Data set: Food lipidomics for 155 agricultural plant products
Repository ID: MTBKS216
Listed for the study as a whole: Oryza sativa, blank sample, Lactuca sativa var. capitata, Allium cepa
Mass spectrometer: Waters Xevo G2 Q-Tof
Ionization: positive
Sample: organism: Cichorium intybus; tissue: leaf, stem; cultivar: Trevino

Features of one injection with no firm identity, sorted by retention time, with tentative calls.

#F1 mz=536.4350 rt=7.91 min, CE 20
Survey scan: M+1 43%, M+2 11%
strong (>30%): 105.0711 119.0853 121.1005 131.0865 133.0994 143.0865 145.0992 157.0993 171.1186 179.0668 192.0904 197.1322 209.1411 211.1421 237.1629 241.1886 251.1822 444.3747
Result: Small ions: 143.0865 C11H11+, 131.0865 C10H11+, 121.1005 C9H13+, 119.0853 C9H11+.

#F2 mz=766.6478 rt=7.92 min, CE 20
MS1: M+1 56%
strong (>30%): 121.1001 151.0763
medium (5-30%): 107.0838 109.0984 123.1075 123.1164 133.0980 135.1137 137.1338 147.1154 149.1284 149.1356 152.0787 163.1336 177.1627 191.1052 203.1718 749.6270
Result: Tentative composition C53H84NO2+. Another ion of the same compound would help confirm this.

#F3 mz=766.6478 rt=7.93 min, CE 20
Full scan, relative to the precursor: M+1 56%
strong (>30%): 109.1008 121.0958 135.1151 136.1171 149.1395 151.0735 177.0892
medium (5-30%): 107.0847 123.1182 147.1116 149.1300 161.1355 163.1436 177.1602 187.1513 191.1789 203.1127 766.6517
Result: Tentative composition C53H84NO2+. Another ion of the same compound would help confirm this. Some main peaks are unassigned, so the spectrum may be mixed.

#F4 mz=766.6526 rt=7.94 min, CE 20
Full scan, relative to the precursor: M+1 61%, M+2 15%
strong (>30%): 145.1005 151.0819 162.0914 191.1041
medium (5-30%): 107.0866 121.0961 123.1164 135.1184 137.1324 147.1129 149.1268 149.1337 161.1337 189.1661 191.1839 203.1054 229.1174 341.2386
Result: Small ions: 161.1337 C12H17+, 137.1324 C10H17+, 123.1164 C9H15+, 121.0961 C4H13N2O2+, 107.0866 C8H11+.

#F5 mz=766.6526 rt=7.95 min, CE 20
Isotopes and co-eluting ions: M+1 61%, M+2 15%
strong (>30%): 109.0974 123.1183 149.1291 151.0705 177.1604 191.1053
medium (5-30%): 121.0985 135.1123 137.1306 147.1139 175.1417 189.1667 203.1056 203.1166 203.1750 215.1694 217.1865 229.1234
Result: Small ions: 135.1123 C5H15N2O2+.

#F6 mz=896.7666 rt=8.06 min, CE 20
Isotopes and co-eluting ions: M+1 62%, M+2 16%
strong (>30%): 597.4858 [C39H65O4+] 599.4830 599.5084 600.5205 [C35H70NO6+] 601.5128 602.5258 [C39H70O4+•] 896.7597 [C57H102NO6+ (precursor)]
medium (5-30%): 135.1094 167.1309 167.1507 261.2187 598.4988 [C39H66O4+•] 600.4860 603.5287 607.2592 879.7464 [C57H99O6+ (loss of NH3)] 880.7198 880.7617
Result: Ion formula C57H102NO6+; adduct and structure open. Class: Glycerolipids.

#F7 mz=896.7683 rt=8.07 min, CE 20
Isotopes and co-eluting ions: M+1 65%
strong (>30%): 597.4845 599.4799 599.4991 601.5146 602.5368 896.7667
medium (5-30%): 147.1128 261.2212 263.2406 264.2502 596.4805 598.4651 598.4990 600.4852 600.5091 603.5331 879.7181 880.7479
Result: Ion formula C57H102NO6+; adduct and structure open.

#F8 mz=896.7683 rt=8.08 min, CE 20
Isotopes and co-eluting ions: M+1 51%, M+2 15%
strong (>30%): 599.5096 601.5137 896.7772 [C57H102NO6+ (precursor)]
medium (5-30%): 121.1008 [C9H13+] 261.2189 335.2456 437.3791 [C31H49O+] 552.2393 595.4487 597.4902 [C39H65O4+] 598.4824 [C38H64NO4+] 599.4747 600.4824 600.5106 [C39H68O4+•] 602.4990 602.5293 [C39H70O4+•] 713.5740 [C45H77O6+ (loss of C12H25N)] 880.7448 [C56H98NO6+ (loss of CH4)]
Result: Ion formula C57H102NO6+; adduct and structure open. Class: Glycerolipids.

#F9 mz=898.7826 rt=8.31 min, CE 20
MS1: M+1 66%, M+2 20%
strong (>30%): 599.4998 [C39H67O4+] 600.5011 601.5167 [C39H69O4+] 602.5212
medium (5-30%): 263.2378 [C18H31O+] 525.4718 601.4880 603.5360 [C39H71O4+] 881.7092 881.7538 [C57H101O6+ (loss of NH3)] 882.7716 898.7816 [C57H104NO6+ (precursor)]
weak (<5%): 121.0998 315.2260 339.2911 [C21H39O3+] 389.3602 604.5455 863.7458
Result: Ion formula C57H104NO6+; adduct and structure open. Class: Glycerolipids. A better scan would help confirm this.

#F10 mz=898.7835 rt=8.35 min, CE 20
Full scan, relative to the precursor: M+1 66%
strong (>30%): 599.5007 [C39H67O4+] 601.5228 [C39H69O4+] 602.5220 603.5163 603.5435 898.7791 [C57H104NO6+ (precursor)]
medium (5-30%): 111.9543 135.1160 [C10H15+] 233.2227 261.2238 263.2348 441.4401 597.4707 597.4992 600.5062 604.5488 [C35H74NO6+] 881.7728 882.7926
Result: Ion formula C57H104NO6+; adduct and structure open. Class: Glycerolipids. A better scan would help confirm this.

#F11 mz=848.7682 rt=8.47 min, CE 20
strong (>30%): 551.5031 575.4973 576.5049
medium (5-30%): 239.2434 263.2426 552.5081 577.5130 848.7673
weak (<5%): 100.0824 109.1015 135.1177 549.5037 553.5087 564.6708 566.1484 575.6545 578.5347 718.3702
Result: Ion formula C53H102NO6+; adduct and structure open. A better scan would help confirm this. Some main peaks are unassigned, so the spectrum may be mixed.

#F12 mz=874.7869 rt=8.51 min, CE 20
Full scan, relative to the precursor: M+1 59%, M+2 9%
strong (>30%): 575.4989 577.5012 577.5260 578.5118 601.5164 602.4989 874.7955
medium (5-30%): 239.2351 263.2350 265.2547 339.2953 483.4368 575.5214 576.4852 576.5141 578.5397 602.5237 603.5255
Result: Ion formula C55H104NO6+; adduct and structure open. A better scan would help confirm this.

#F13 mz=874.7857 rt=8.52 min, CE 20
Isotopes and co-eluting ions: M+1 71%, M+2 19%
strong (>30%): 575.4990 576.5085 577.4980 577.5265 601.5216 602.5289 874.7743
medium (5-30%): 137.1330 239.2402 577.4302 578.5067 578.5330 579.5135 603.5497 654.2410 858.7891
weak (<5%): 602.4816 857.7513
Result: Ion formula C55H104NO6+; adduct and structure open. A better scan would help confirm this.

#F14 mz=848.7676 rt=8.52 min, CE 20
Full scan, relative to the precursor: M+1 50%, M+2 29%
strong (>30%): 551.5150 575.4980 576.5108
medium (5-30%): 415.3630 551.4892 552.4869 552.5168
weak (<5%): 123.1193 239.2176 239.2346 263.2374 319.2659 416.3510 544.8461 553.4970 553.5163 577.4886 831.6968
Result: Ion formula C53H102NO6+; adduct and structure open. A better scan would help confirm this.

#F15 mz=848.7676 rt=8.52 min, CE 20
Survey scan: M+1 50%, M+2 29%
strong (>30%): 550.4939 575.4996 [C37H67O4+] 575.5342 576.5148 [C37H68O4+•]
medium (5-30%): 183.0969 415.3589 [C28H47O2+] 549.4791 [C34H63NO4+•] 549.5010 551.4929 551.5188 552.5084 553.5017 565.4167 576.4760 [C36H64O5+•] 577.5046 577.5286 578.5168 848.7781 [C53H102NO6+ (precursor)]
Result: Tentative composition C53H102NO6+.

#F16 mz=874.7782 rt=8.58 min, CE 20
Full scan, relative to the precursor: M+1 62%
strong (>30%): 575.5007 [C37H67O4+] 576.5125 [C37H68O4+•] 577.5161 [C37H69O4+] 578.5332 601.5121 874.7900 [C55H104NO6+ (precursor)]
medium (5-30%): 109.0995 121.1002 [C9H13+] 165.1631 [C12H21+] 263.2447 319.2643 [C21H35O2+] 534.2643 602.4932 602.5236 [C39H70O4+•] 602.5425 840.7375 858.7478
weak (<5%): 603.5372 [C39H71O4+]
Result: Ion formula C55H104NO6+; adduct and structure open. Class: Glycerolipids.

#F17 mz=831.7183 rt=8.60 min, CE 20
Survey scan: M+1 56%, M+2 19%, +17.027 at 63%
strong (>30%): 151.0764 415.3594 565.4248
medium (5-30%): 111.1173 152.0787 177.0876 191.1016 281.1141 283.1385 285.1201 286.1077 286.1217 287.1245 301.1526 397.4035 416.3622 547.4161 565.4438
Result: Small ions: 151.0764 C9H11O2+, 111.1173 C8H15+.

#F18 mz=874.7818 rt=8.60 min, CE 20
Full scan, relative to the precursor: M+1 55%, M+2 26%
strong (>30%): 575.4982 576.4993 [C36H66NO4+] 577.5034 [C36H67NO4+•] 577.5287 601.5204 [C39H69O4+] 602.5276 [C39H70O4+•]
medium (5-30%): 107.0837 135.1291 263.2436 578.5060 578.5315 579.5195 580.5457 583.4977 601.3992 601.5424 [C36H73O6+] 688.6329 [C45H84O4+•] 857.7416
Result: Ion formula C55H104NO6+; adduct and structure open. A better scan would help confirm this.

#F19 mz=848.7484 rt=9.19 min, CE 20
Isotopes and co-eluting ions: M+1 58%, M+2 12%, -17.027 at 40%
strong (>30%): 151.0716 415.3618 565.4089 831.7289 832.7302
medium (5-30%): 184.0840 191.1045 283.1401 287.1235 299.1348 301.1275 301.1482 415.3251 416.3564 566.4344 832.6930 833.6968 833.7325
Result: Tentative composition C56H98NO4+. Another ion of the same compound would help confirm this.

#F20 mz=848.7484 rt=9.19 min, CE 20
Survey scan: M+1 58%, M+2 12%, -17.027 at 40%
strong (>30%): 151.0744 [C9H11O2+] 415.3573 [C28H47O2+] 416.3573 831.7224 [C56H95O4+ (loss of NH3)] 832.7158 [C55H94NO4+ (loss of CH4)]
medium (5-30%): 177.0963 191.1094 205.1262 219.1432 283.1356 287.1220 287.1381 301.1416 [C18H21O4+] 565.4138 565.4454 [C37H59NO3+•] 831.6873 832.7529 843.3015
Result: Tentative composition C56H98NO4+. A better scan would help confirm this.

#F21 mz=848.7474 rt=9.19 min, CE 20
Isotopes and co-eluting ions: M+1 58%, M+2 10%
strong (>30%): 151.0774 415.3571 [C28H47O2+] 831.7192 [C56H95O4+ (loss of NH3)] 832.7284 [C56H96O4+•]
medium (5-30%): 151.0660 177.0912 [C11H13O2+] 205.1221 [C13H17O2+] 283.1318 [C18H19O3+] 287.1174 301.1491 302.1450 416.3564 417.3749 [C28H49O2+] 547.4066 565.4244 [C37H57O4+] 566.3331 566.4476 833.7158
Result: Ion C56H98NO4+, likely [M+NH4]+ of C56H94O4; structure open. A better scan would help confirm this.
Candidates for C56H94O4 [M+NH4]+, with the chance of each: Cc1c(Oc2c(O)c(C)c(C)c3c2CCC(C)(CCCC(C)CCCC(C)CCCC(C)C)O3)cc2c(c1C)OC(C)(CCCC(C)CCCC(C)CCCC(C)C)CC2 (17%); Cc1c(O)cc2c(c1C)OC(C)(CCCC(C)C(CCC(C)CCCC(C)C)c1c(O)c(C)c(C)c3c1CCC(C)(CCCC(C)CCCC(C)CCCC(C)C)O3)CC2 (7%); Cc1cc(O)c(Cc2c(C)c3c(c(C)c2O)CCC(C)(CCCC(C)CCCC(C)CCCC(C)C)O3)c2c1OC(C)(CCCC(C)CCCC(C)CCCC(C)C)CC2 (6%); Cc1c(C)c2c(c(-c3c(O)c(C)c(C)c4c3CCC(C)(CCCC(C)CCCC(C)CCCC(C)C)O4)c1O)CCC(C)(CCCC(C)CCCC(C)CCCC(C)C)O2 (3%); Cc1cc(O)c(CCc2c(O)cc(C)c3c2CCC(C)(CCCC(C)CCCC(C)CCCC(C)C)O3)c2c1OC(C)(CCCC(C)CCCC(C)CCCC(C)C)CC2 (3%); not listed (64%)

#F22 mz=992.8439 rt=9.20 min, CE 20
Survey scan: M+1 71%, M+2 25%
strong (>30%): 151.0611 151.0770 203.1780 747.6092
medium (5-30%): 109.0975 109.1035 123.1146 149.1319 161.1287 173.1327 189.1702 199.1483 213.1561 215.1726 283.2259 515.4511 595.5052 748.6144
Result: Small ions: 173.1327 C13H17+, 149.1319 C11H17+.

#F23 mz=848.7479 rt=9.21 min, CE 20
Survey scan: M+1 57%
strong (>30%): 151.0760 [C9H11O2+] 415.3468 [C27H45NO2+•] 415.3643 565.4180 831.7001 831.7393 832.7314 [C56H96O4+•]
medium (5-30%): 151.0897 177.0943 205.1219 [C13H17O2+] 301.1422 [C18H21O4+] 416.3505 416.3615 565.4547 566.4076 831.6560 833.6895 833.7261 [C55H95NO4+•]
Result: Tentative composition C56H98NO4+. A better scan would help confirm this.

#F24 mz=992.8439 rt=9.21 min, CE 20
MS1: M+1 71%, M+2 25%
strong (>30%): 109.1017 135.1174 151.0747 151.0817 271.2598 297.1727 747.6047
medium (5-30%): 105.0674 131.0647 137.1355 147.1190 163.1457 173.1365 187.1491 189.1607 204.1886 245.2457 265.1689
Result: Small ions: 135.1174 C10H15+, 109.1017 C8H13+.

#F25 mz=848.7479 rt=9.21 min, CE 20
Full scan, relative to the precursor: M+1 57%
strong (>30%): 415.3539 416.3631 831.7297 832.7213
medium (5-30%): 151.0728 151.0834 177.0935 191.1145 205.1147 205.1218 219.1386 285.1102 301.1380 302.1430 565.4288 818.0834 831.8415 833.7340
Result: Tentative composition C56H98NO4+. Another ion of the same compound would help confirm this.
